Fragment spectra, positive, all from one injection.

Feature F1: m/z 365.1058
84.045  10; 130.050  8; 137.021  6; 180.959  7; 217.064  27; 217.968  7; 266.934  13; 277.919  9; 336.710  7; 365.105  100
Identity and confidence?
Tentative composition C12H22NaO11+. Retention time: 0.3 min.

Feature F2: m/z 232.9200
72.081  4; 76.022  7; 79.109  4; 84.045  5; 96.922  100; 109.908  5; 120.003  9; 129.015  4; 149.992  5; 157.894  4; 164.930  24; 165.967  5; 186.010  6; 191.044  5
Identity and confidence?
Reads as inorganic or metal-containing ion. A better scan would help confirm this. (p = 0.78). Retention time: 0.2 min.

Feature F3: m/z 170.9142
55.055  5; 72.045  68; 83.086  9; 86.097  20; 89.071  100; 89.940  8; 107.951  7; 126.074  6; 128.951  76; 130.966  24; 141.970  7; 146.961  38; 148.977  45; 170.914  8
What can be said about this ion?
Reads as inorganic or metal-containing ion. (p = 0.80). Retention time: 0.5 min.

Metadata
Organism: Mus musculus
Mass spectrometer: Q Exactive
Preparation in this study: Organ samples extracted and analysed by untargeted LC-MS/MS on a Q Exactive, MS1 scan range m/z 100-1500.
Sex: female
Material: lung
Study: ABX 3D Mouse Plates 22-28
Repository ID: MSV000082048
